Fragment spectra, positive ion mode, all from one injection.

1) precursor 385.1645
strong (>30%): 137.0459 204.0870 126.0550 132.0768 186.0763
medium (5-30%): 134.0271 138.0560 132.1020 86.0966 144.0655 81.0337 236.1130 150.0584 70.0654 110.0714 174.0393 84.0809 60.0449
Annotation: Fragments with one fitting formula: 144.0655 C6H10NO3+, 138.0560 C7H8NO2+, 137.0459 C5H5N4O+, 132.1020 C6H14NO2+, 110.0714 C5H8N3+, 86.0966 C5H12N+, 84.0809 C5H10N+, 81.0337 C5H5O+, 70.0654 C4H8N+, 60.0449 C2H6NO+. No confident formula. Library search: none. tR 0.4 min.

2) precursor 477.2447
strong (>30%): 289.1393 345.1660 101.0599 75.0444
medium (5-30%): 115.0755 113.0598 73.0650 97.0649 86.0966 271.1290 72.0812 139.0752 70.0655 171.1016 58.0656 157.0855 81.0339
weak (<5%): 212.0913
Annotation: Candidate ion formulas, none certain: C21H37N2O10+, score 0.50. Under C21H37N2O10+: fragment formulas: 345.1660 C15H25N2O7+, 289.1393 C12H21N2O6+, 271.1290 C12H19N2O5+, 212.0913 C10H14NO4+, 171.1016 C9H15O3+, 157.0855 C8H13O3+, 139.0752 C8H11O2+, 115.0755 C6H11O2+, 113.0598 C6H9O2+, 101.0599 C5H9O2+, 97.0649 C6H9O+, 86.0966 C5H12N+, 81.0339 C5H5O+, 75.0444 C3H7O2+, 73.0650 C4H9O+, 72.0812 C4H10N+, 70.0655 C4H8N+, 58.0656 C3H8N+. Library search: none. tR 0.4 min.

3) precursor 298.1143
strong (>30%): 152.0569 [C5H6N5O+] 166.0726 [C6H8N5O+] 137.0459 [C5H5N4O+]
medium (5-30%): 70.0655 [C4H8N+] 136.0619 [C5H6N5+] 84.0811 [C5H10N+] 136.0760 [C8H10NO+] 150.0551 [C8H8NO2+] 116.0706 [C5H10NO2+] 110.0712 [C5H8N3+]
weak (<5%): 86.0967 [C5H12N+] 84.0447 [C4H6NO+] 87.0443 [C4H7O2+] 81.0338 [C5H5O+]
Annotation: Ion formula probably C11H16N5O5+. tR 0.4 min.

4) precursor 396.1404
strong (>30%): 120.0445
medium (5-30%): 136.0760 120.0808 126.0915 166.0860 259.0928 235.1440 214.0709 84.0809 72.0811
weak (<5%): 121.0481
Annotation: Candidate ion formulas, none certain: C17H22N3O8+, score 0.62. The first would be C17H21N3O8 as [M+H]+. Under C17H22N3O8+: assigned ions: 259.0928 C10H15N2O6+, 235.1440 C13H19N2O2+, 214.0709 C9H12NO5+, 166.0860 C9H12NO2+, 136.0760 C8H10NO+, 126.0915 C7H12NO+, 120.0808 C8H10N+, 120.0445 C7H6NO+, 84.0809 C5H10N+, 72.0811 C4H10N+. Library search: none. tR 0.5 min.

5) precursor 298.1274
strong (>30%): 280.1175 [C14H18NO5+ (H2O lost)] 262.1073 [C14H16NO4+ (2 H2O lost)] 234.1128 [C13H16NO3+ (CH2O2 + H2O lost)] 276.0750 120.0809 [C8H10N+] 84.0809 [C5H10N+] 152.0571 70.0656 [C4H8N+]
medium (5-30%): 84.0446 [C4H6NO+] 166.0728 86.0967 [C5H12N+] 132.0808 [C9H10N+] 137.0459 258.0649 136.0621 218.0700 298.1296 [C14H20NO6+ (precursor)] 144.0812 [C10H10N+]
Annotation: Likely formula C14H19NO6 ([M+H]+, ion C14H20NO6+). This scan alone may not settle the call. tR 0.5 min.
Ranked candidates for C14H19NO6 [M+H]+: O=C(O)C(Cc1ccccc1)NCC(=O)C(O)C(O)CO 14%; O=C(O)C(Cc1ccccc1)NCC1(O)OCC(O)C1O 11%; other 75%

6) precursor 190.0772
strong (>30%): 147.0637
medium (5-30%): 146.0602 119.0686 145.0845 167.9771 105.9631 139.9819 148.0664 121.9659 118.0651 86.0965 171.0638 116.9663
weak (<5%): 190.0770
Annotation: Reads as siloxane background ion. tR 0.8 min.

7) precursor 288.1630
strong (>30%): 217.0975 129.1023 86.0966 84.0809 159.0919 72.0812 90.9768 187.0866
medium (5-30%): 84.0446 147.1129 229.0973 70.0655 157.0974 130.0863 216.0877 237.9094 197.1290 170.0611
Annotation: Fragments with one fitting formula: 147.1129 C6H15N2O2+, 86.0966 C5H12N+, 84.0809 C5H10N+, 84.0446 C4H6NO+, 72.0812 C4H10N+, 70.0655 C4H8N+. No confident formula. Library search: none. tR 2.4 min.

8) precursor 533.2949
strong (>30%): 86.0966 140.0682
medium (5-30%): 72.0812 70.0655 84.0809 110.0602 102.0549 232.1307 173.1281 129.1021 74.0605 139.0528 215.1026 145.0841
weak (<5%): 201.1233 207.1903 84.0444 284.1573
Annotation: Fragments with one fitting formula: 110.0602 C6H8NO+, 102.0549 C4H8NO2+, 86.0966 C5H12N+, 84.0809 C5H10N+, 74.0605 C3H8NO+, 72.0812 C4H10N+, 70.0655 C4H8N+. No confident formula. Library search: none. tR 2.4 min.

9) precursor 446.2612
strong (>30%): 86.0966 [C5H12N+]
medium (5-30%): 185.1651 [C10H21N2O+] 213.1606 [C11H21N2O2+] 72.0811 [C4H10N+] 70.0654 [C4H8N+] 233.1503 [C10H21N2O4+] 74.0605 [C3H8NO+] 173.1287 [C8H17N2O2+] 200.1396 [C9H18N3O2+] 219.1343 [C9H19N2O4+] 84.0812 [C5H10N+] 228.1342 [C10H18N3O3+] 87.0999 201.1242 [C9H17N2O3+]
weak (<5%): 215.1396 [C10H19N2O3+]
Annotation: Likely formula C19H35N5O7 ([M+H]+, ion C19H36N5O7+). This scan alone may not settle the call. tR 2.5 min.

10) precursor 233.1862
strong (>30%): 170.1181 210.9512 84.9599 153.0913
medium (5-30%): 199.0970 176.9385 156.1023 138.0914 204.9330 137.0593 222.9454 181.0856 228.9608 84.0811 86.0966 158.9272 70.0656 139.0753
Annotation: Ion formula probably C11H25N2O3+. Some main peaks are unassigned, so the spectrum may be mixed. tR 2.5 min.

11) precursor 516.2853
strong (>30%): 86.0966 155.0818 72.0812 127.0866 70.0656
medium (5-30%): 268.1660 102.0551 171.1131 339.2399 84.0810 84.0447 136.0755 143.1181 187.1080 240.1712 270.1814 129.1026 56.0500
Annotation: Fragments with one fitting formula: 171.1131 C8H15N2O2+, 155.0818 C7H11N2O2+, 143.1181 C7H15N2O+, 129.1026 C6H13N2O+, 102.0551 C4H8NO2+, 86.0966 C5H12N+, 84.0810 C5H10N+, 84.0447 C4H6NO+, 72.0812 C4H10N+, 70.0656 C4H8N+, 56.0500 C3H6N+. Candidate ion formulas, none certain: C31H38N3O4+, score 0.12. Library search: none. tR 2.9 min.

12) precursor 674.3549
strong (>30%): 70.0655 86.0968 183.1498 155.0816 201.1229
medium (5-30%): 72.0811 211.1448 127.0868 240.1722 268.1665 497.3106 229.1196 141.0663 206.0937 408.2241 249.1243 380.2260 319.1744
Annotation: Fragments with one fitting formula: 127.0868 C6H11N2O+, 86.0968 C5H12N+, 72.0811 C4H10N+, 70.0655 C4H8N+. No confident formula. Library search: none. tR 2.9 min.

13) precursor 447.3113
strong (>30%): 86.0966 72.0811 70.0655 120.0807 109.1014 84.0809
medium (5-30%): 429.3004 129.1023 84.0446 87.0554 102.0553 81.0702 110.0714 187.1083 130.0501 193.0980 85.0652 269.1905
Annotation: Neutral losses: H2O to 429.3004. Fragments with one fitting formula: 130.0501 C5H8NO3+, 120.0807 C8H10N+, 110.0714 C5H8N3+, 109.1014 C8H13+, 102.0553 C4H8NO2+, 87.0554 C3H7N2O+, 86.0966 C5H12N+, 85.0652 C5H9O+, 84.0809 C5H10N+, 84.0446 C4H6NO+, 81.0702 C6H9+, 72.0811 C4H10N+, 70.0655 C4H8N+. No confident formula. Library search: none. tR 3.0 min.

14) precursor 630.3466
strong (>30%): 86.0966 [C5H12N+] 187.0717 [C7H11N2O4+] 315.1295 70.0655 [C4H8N+]
medium (5-30%): 159.0766 [C6H11N2O3+] 255.1338 [C12H19N2O4+] 428.2155 [C18H30N5O7+] 171.1125 [C8H15N2O2+] 258.1088 143.1182 [C7H15N2O+] 203.1390 [C9H19N2O3+] 228.0984 183.1497 [C10H19N2O+] 242.1502 [C11H20N3O3+] 227.1395 [C11H19N2O3+] 400.2178 72.0812 [C4H10N+] 157.1339 [C8H17N2O+]
Annotation: Likely formula C27H47N7O10 ([M+H]+, ion C27H48N7O10+). tR 3.0 min.

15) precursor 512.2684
strong (>30%): 126.0220 [C2H8NO3S+] 86.0965 [C5H12N+] 333.2221 [C24H29O+] 209.1327 [C16H17+]
medium (5-30%): 351.2336 [C24H31O2+] 72.0812 [C4H10N+] 70.0654 [C4H8N+] 120.0810 [C8H10N+] 315.2105 [C24H27+] 169.0976 84.0809 [C5H10N+] 208.0649 [C7H14NO4S+] 180.1021 [C10H14NO2+] 137.0960 [C9H13O+] 476.2434 197.1332 [C15H17+] 136.0760 [C8H10NO+] 140.0682
Annotation: Ion formula probably C26H42NO7S+. tR 3.1 min.

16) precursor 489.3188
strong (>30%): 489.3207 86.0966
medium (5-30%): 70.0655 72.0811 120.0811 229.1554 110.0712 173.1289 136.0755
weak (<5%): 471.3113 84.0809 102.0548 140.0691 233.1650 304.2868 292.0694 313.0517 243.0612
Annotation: Fragments with one fitting formula: 173.1289 C8H17N2O2+, 120.0811 C8H10N+, 110.0712 C5H8N3+, 102.0548 C4H8NO2+, 86.0966 C5H12N+, 84.0809 C5H10N+, 72.0811 C4H10N+, 70.0655 C4H8N+. Candidate ion formulas, none certain: C25H41N6O4+, score 0.10. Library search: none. tR 3.4 min.

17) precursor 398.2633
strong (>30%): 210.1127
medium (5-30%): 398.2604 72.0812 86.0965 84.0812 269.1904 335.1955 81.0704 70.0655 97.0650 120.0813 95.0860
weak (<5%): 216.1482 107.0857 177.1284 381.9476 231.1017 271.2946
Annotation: Fragments with one fitting formula: 120.0813 C8H10N+, 97.0650 C6H9O+, 95.0860 C7H11+, 86.0965 C5H12N+, 84.0812 C5H10N+, 81.0704 C6H9+, 72.0812 C4H10N+, 70.0655 C4H8N+. No confident formula. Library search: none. tR 3.4 min.

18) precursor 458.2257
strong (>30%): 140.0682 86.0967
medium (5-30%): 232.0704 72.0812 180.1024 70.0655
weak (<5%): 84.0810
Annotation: Fragments with one fitting formula: 86.0967 C5H12N+, 72.0812 C4H10N+, 70.0655 C4H8N+. Candidate ion formulas, none certain: C22H33N3NaO6+, score 0.08. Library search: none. tR 3.5 min.

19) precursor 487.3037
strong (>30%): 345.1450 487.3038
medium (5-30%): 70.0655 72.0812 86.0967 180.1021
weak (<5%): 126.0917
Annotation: Fragments with one fitting formula: 86.0967 C5H12N+, 72.0812 C4H10N+, 70.0655 C4H8N+. No confident formula. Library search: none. tR 3.7 min.

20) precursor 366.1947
strong (>30%): 126.0220 [C2H8NO3S+] 121.1014 [C9H13+]
medium (5-30%): 95.0856 [C7H11+] 93.0699 [C7H9+] 81.0702 [C6H9+] 113.0596 [C6H9O2+] 107.0857 [C8H11+] 187.1487 [C14H19+] 205.1589 [C14H21O+] 177.1641 [C13H21+] 69.0703 [C5H9+] 119.0854 [C9H11+] 329.2119 159.1180 [C12H15+] 109.1013 [C8H13+] 135.0808 [C9H11O+] 79.0544 [C6H7+] 135.1166 [C10H15+]
Annotation: Ion formula probably C16H32NO6S+. tR 3.8 min.

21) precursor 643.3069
strong (>30%): 395.1579 351.1688 [C19H24N2NaO3+]
medium (5-30%): 333.0630 86.0966 [C5H12N+] 333.1570 70.0655 [C4H8N+] 396.1637 72.0811 [C4H10N+] 347.1586 [C16H24N2NaO5+] 89.0599 133.0863 180.1022 [C10H14NO2+] 346.1504 344.1681 [C14H27NNaO7+] 220.0316
weak (<5%): 280.1179 [C14H18NO5+] 519.2322 136.0754 [C8H10NO+]
Annotation: Ion formula probably C34H44N4NaO7+. Another ion of the same compound would help confirm this. tR 3.8 min.

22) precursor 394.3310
strong (>30%): 341.2840 [C24H37O+ (2 H2O + NH3 lost)] 359.2979 85.0649 [C5H9O+]
medium (5-30%): 81.0702 [C6H9+] 145.1016 [C11H13+] 213.1633 [C16H21+] 95.0856 [C7H11+] 107.0857 [C8H11+] 161.1325 [C12H17+] 360.2960 342.2876 241.1936 159.1169 [C12H15+] 215.1796 [C16H23+] 105.0699 [C8H9+] 227.1800 147.1176 [C11H15+] 109.1016 [C8H13+]
Annotation: Likely formula C24H40O3 ([M+NH4]+, ion C24H44NO3+). Likely class: Steroids and steroid derivatives. tR 4.4 min.
Ranked candidates for C24H40O3 [M+NH4]+: CC(CCCO)C1CCC2=C3CCC4CC(O)CCC4(C)C3CC(O)C21C 18%; other 82%

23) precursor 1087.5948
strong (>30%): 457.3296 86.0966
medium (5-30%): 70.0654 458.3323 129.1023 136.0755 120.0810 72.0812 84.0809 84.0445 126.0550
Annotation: Fragments with one fitting formula: 120.0810 C8H10N+, 86.0966 C5H12N+, 84.0809 C5H10N+, 84.0445 C4H6NO+, 72.0812 C4H10N+, 70.0654 C4H8N+. No confident formula. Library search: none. tR 4.4 min.

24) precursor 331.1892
strong (>30%): 285.1850 [C19H25O2+ (CH2O2 lost)] 159.1173 [C12H15+] 225.1640 [C17H21+] 267.1740 [C19H23O+ (CH2O2 + H2O lost)] 107.0857 [C8H11+] 95.0855 [C7H11+] 255.2102
medium (5-30%): 331.1888 [C20H27O4+ (precursor)] 173.1325 [C13H17+] 157.1014 [C12H13+] 93.0700 [C7H9+] 81.0701 [C6H9+] 71.0495 [C4H7O+] 149.0598 [C9H9O2+] 133.1014 [C10H13+] 109.1011 [C8H13+] 145.1015 [C11H13+] 185.1321 [C14H17+]
Annotation: Ion formula probably C20H27O4+. tR 4.5 min.

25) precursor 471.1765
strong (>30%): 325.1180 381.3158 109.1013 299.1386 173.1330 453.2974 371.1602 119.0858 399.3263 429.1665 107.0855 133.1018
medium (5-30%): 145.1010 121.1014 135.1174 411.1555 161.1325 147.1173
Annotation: Neutral losses: C2H2O to 429.1665, C2H4O2 to 411.1555, C6H10O4 to 325.1180. Fragments with one fitting formula: 173.1330 C13H17+, 161.1325 C12H17+, 147.1173 C11H15+, 145.1010 C11H13+, 135.1174 C10H15+, 133.1018 C10H13+, 121.1014 C9H13+, 119.0858 C9H11+, 109.1013 C8H13+, 107.0855 C8H11+. No confident formula. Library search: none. tR 4.5 min.
